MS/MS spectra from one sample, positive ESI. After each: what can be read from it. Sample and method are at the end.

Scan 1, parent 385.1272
{"peak_list": [[122.0375, 121], [137.0598, 1000, "C8H9O2+"], [145.0280, 329, "C9H5O2+"], [149.0613, 135, "C9H9O2+"], [150.1029, 95], [151.0399, 122, "C8H7O3+"], [161.0549, 122], [174.0485, 123], [175.0439, 121], [177.0535, 584, "C10H9O3+"], [178.0619, 161], [219.0632, 268, "C12H11O4+"], [257.0614, 130], [257.0901, 145], [261.0509, 109], [263.0845, 99], [279.1022, 129, "C18H15O3+"], [294.9123, 103]]}
Result: Likely formula C21H20O7 ([M+H]+, ion C21H21O7+). RT 336 s.
Candidates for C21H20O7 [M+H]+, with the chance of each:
COc1cc(C=CC(=O)CC(=O)C=Cc2ccc(OO)c(OC)c2)ccc1O, p=0.21
COc1cc(C=CC(=O)CC(=O)C=Cc2ccc(O)c(OCO)c2)ccc1O, p=0.13
COc1cc(C=CC(=O)CC(=O)C=Cc2cc(O)c(O)c(OC)c2)ccc1O, p=0.11
Calebin A, COc1cc(C=CC(=O)COC(=O)C=Cc2ccc(O)c(OC)c2)ccc1O, p=0.09
COc1cc(C=CC(=O)CC(=O)C2OC2c2ccc(O)c(OC)c2)ccc1O, p=0.07
other, p=0.39

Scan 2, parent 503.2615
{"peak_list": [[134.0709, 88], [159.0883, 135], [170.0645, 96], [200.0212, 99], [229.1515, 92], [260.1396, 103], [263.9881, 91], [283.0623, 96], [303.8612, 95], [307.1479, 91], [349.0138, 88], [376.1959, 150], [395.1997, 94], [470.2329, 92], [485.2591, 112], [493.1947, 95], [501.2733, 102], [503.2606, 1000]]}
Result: Ion formula probably C26H40NaO8+. Another ion of the same compound would help confirm this. RT 346 s.

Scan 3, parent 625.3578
{"peak_list": [[301.1555, 79], [329.1496, 127, "C18H21N2O4+"], [343.1610, 139, "C14H23N4O6+"], [344.1714, 546, "C16H26NO7+"], [345.1776, 116], [468.2487, 799], [469.2535, 279], [470.2585, 113], [477.9863, 71], [540.0036, 80], [541.0043, 71], [558.0213, 70], [559.0209, 62], [593.3297, 355, "C33H45N4O6+ loss of CH4O"], [594.3344, 226], [622.0302, 1000], [622.1083, 56], [623.0304, 345]]}
Result: Likely formula C34H48N4O7 ([M+H]+, ion C34H49N4O7+). Class: Tetrapyrroles and derivatives. RT 327 s.

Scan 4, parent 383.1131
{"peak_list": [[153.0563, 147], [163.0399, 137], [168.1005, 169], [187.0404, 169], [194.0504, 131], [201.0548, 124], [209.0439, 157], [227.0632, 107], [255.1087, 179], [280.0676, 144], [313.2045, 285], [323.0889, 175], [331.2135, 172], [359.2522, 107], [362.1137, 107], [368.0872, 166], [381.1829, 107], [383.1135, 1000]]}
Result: Ion formula C21H19O7+; adduct and structure open. This scan alone may not settle the call. RT 362 s.

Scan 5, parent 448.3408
{"peak_list": [[127.0444, 79], [131.0023, 81], [156.0805, 84, "C11H10N+"], [186.0817, 90], [213.2054, 97], [219.0704, 130], [229.0612, 85], [233.0524, 77], [244.0551, 82], [253.2385, 79], [299.2358, 77, "C21H31O+"], [301.1576, 101], [312.0479, 77], [321.0340, 148], [373.6803, 83], [430.3283, 1000, "C27H44NO3+ loss of H2O"], [431.3312, 313], [432.3325, 106]]}
Result: Ion formula probably C27H46NO4+. RT 338 s.

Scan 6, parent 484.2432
{"peak_list": [[178.0787, 105], [180.0993, 107], [185.1368, 86], [201.1249, 89, "C9H17N2O3+"], [255.1180, 107, "C20H15+"], [271.1407, 121], [281.1313, 85, "C17H17N2O2+"], [299.1369, 124, "C17H19N2O3+"], [313.1513, 127], [331.1654, 543], [331.2102, 117], [332.1714, 111], [333.1682, 83], [341.1476, 84, "C19H21N2O4+"], [359.1588, 1000, "C19H23N2O5+"], [360.1638, 313], [385.1970, 81, "C23H29O5+ loss of C3H5N3O"], [435.2766, 97]]}
Result: Ion formula C26H34N3O6+; adduct and structure open. Class: Tetrapyrroles and derivatives. This scan alone may not settle the call. RT 343 s.

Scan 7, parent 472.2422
{"peak_list": [[126.0892, 159], [166.0853, 224, "C9H12NO2+"], [180.1037, 159, "C10H14NO2+"], [241.1383, 160, "C8H21N2O6+"], [269.1267, 249, "C16H17N2O2+"], [287.1400, 1000, "C16H19N2O3+"], [288.1425, 272], [302.1371, 215], [303.1755, 147, "C22H23O+"], [312.1245, 140, "C18H18NO4+"], [329.1508, 226], [330.1345, 262, "C18H20NO5+"], [345.1410, 187, "C18H21N2O5+"], [347.1581, 703, "C18H23N2O5+"], [349.1674, 178], [412.2168, 329, "C24H30NO5+ loss of CH4N2O"], [413.2247, 390], [472.2421, 650, "C25H34N3O6+ (precursor)"]]}
Result: Likely formula C25H33N3O6 ([M+H]+, ion C25H34N3O6+). RT 347 s.

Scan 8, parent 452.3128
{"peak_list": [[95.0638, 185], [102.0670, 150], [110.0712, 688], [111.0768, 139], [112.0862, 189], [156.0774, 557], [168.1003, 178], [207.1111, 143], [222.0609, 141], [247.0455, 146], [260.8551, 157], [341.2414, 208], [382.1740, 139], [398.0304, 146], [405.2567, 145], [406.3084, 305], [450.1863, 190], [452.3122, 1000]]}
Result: Ion formula C24H42N3O5+; adduct and structure open. This scan alone may not settle the call. RT 349 s.

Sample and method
Organism: Homo sapiens
Acquired on: maXis
Study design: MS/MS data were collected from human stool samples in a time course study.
Material: stool
Method: maXis instrument, MS/MS
Title: Human Stool Study from Human Stool
Keywords: Human, Time Course, Stool
